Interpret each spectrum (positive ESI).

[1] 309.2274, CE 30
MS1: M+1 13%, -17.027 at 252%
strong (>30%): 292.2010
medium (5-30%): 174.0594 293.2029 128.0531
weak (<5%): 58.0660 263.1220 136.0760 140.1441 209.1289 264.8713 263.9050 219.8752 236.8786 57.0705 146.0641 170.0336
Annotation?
The ion is C16H29N4O2+. Another ion of the same compound would help confirm this. Eluted at 588 s.

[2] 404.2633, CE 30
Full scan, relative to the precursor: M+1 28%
strong (>30%): 71.0863 [C5H11+] 97.0654 [C6H9O+] 115.0753 [C6H11O2+] 102.0914 109.0647 [C7H9O+] 58.0660 123.0804 [C8H11O+] 57.0709 [C4H9+] 149.0233 [C8H5O3+] 169.0850 111.0810 [C7H11O+] 192.8137 209.1175 [C12H17O3+ (loss of C8H21NO4)] 139.1222 110.9579
medium (5-30%): 101.0603 [C5H9O2+] 95.0863 [C7H11+]
What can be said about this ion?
Tentative composition C20H38NO7+. Confidence 0.81. Eluted at 589 s.

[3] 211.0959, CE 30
strong (>30%): 149.0594 [C9H9O2+ from *CCOC(=O)c1ccccc1] 105.0337 [C7H5O+ benzoyl]
medium (5-30%): 151.1115 95.0862 [C7H11+ (loss of C4H4O4)] 73.0403 193.1214 109.1014 [C8H13+ (loss of C3H2O4)] 133.1011 [C10H13+ (loss of CH2O4)] 175.1117 165.1271 147.1178
weak (<5%): 150.0639 107.0859 [C8H11+ (loss of C3H4O4)] 194.1538 123.0804 [C8H11O+ (loss of C3H4O3)] 137.0949 81.0707 93.0708 125.0953 58.0660 179.1062 153.0545 71.0499 69.0707 55.9330 135.0789 72.0452 87.0451
Annotation?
Likely 2-(2-Hydroxyethoxy)ethyl benzoate, O=C(OCCOCCO)c1ccccc1 (C11H14O4, [M+H]+). Likely class: Benzene and substituted derivatives. A better scan would help confirm this. Confidence 0.71. Eluted at 589 s.
Ranked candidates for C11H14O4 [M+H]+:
- 0.71 2-(2-Hydroxyethoxy)ethyl benzoate, O=C(OCCOCCO)c1ccccc1
- 0.29 something else

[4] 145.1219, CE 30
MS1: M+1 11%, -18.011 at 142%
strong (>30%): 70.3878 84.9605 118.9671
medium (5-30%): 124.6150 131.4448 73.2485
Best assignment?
Tentative composition C8H17O2+. Some main peaks are unassigned, so the spectrum may be mixed. Eluted at 589 s.

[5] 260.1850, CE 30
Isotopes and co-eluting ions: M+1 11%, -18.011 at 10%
strong (>30%): 207.1383 [C13H19O2+ (loss of 2 H2O + NH3)] 71.0840 189.1269 137.0965 [C9H13O+ (loss of C4H13NO3)] 57.0709 [C4H9+] 123.0804 [C8H11O+ (loss of C5H15NO3)] 242.1447 153.0904
What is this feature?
Tentative composition C13H26NO4+. Confidence 0.80. Eluted at 591 s.

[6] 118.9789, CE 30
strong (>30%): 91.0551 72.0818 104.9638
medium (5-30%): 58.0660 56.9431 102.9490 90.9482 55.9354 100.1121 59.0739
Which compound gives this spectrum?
Likely inorganic or metal-containing ion. A better scan would help confirm this. Confidence 0.78. Eluted at 591 s.

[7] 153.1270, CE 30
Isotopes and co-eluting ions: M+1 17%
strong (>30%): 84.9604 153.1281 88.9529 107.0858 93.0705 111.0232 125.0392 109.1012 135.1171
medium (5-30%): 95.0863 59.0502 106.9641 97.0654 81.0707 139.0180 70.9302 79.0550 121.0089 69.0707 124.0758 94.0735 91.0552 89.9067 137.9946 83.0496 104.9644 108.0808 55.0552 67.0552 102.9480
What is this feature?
Ion C10H17O+, likely [M+H]+ of C10H16O; structure open. Eluted at 592 s.

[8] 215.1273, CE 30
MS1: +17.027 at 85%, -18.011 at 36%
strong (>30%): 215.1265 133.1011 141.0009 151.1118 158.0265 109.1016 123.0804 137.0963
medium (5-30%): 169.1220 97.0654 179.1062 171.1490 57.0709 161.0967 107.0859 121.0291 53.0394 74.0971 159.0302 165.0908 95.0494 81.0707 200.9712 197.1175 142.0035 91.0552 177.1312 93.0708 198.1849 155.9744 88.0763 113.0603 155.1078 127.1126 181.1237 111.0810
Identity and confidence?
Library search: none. No formula scored well. Mass differences fit 2 H2O to 179.1062, CH2O2 to 169.1220, 3 H2O to 161.0967, CH2O2 + H2O to 151.1118. Small ions: 151.1118 C10H15O+, 137.0963 C9H13O+, 127.1126 C8H15O+, 123.0804 C8H11O+, 113.0603 C6H9O2+, 111.0810 C7H11O+, 109.1016 C8H13+, 107.0859 C8H11+, 97.0654 C6H9O+, 95.0494 C6H7O+, 74.0971 C4H12N+. Eluted at 592 s.

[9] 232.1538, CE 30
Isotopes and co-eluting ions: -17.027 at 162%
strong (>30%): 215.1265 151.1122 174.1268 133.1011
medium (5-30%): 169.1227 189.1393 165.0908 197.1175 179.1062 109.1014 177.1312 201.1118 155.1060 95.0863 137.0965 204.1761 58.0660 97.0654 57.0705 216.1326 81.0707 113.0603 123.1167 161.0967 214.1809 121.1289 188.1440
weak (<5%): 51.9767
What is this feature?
Ion C11H22NO4+, likely [M+NH4]+ of C11H18O4; structure open. Eluted at 593 s.

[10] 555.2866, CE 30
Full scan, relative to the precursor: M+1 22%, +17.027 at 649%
strong (>30%): 160.0603 [C6H10NO4+]
medium (5-30%): 114.0553 [C5H8NO2+] 86.0607 [C4H8NO+]
weak (<5%): 56.0503 [C3H6N+] 142.0500 [C6H8NO3+] 161.0639 112.0759 204.0870 102.0553 89.0605 58.0660 100.0762
Best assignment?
[M+H]+ of C22H42N4O12; best candidate, uncertain: [N-]=[N+]=NCCOCCOCCOCCOCCOCCOCCOCCOCCNC(=O)COCC(=O)O. Likely class: Carboxylic acids and derivatives. Confidence 0.64. Eluted at 593 s.
Ranked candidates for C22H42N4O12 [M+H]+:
- 0.64 [N-]=[N+]=NCCOCCOCCOCCOCCOCCOCCOCCOCCNC(=O)COCC(=O)O
- 0.36 something else

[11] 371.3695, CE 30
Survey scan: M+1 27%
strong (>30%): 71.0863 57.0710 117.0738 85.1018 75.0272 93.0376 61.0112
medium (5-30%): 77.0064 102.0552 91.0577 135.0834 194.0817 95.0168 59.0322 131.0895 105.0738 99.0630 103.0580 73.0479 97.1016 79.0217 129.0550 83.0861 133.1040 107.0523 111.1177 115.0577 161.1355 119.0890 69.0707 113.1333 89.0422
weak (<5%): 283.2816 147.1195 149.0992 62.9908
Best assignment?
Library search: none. No formula scored well. Small ions: 129.0550 C6H9O3+, 113.1333 C8H17+, 111.1177 C8H15+, 102.0552 C4H8NO2+, 97.1016 C7H13+, 85.1018 C6H13+, 83.0861 C6H11+. Eluted at 593 s.

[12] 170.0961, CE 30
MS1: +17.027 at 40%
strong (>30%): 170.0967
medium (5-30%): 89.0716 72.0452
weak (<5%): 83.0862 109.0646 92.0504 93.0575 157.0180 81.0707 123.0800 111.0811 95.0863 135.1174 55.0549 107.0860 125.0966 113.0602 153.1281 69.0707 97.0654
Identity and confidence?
The ion is C12H12N+. Eluted at 594 s.

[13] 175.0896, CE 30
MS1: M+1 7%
strong (>30%): 88.0222 [C3H6NS+ (loss of C4H9NO)] 130.0327 [C5H8NOS+ (loss of C2H7N)]
medium (5-30%): 114.9561 175.0897 [precursor] 117.9802 115.9644 116.9717 113.9641
weak (<5%): 132.9673 161.0096 72.9380 98.9602 161.9691 132.0803 95.0161 143.9590 131.0355 74.9384 89.0254 160.0143 84.9605 86.0069 141.9586 57.0709 142.9617 111.0444 90.9481 115.0753 97.0654 133.9749
Which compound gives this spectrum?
Ion C7H15N2OS+, likely [M+H]+ of C7H14N2OS; structure open. Confidence 0.89. Eluted at 594 s.
Ranked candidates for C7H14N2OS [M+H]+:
- 0.37 N,N-dimethylmorpholine-4-carbothioamide, CN(C)C(=S)N1CCOCC1
- 0.63 something else

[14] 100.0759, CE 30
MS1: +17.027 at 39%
strong (>30%): 100.0760 [precursor]
medium (5-30%): 83.0862 55.0552 [C4H7+ (loss of CH3NO)]
weak (<5%): 58.0295 [C2H4NO+ (loss of C3H6)] 69.0344 [C4H5O+ (loss of CH5N)] 56.0502 [C3H6N+ (loss of C2H4O)] 72.0452 [C3H6NO+ (loss of C2H4)] 59.0502 [C3H7O+ (loss of C2H3N)] 82.0417
What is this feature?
Tentative composition C5H10NO+. Confidence 0.85. Eluted at 594 s.

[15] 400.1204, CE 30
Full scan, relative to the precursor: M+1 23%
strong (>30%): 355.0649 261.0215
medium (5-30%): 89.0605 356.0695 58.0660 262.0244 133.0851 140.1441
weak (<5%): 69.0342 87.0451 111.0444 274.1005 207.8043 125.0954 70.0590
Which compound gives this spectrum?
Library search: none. No formula scored well. Mass differences fit C2H7N to 355.0649. Small ions: 140.1441 C9H18N+, 89.0605 C4H9O2+. Eluted at 595 s.

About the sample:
Organism: Homo sapiens
MS platform: Agilent 6545 QTOF
Run details: material: breast cancer cells; extract: 80% methanol; strain: MDA-MB-231; genotype: control (empty vector); chromatography: Reversed phase; Agilent InfityLab Poroshell 120 SB-C18 (100 x 2.1mm, 2.7um)
Title: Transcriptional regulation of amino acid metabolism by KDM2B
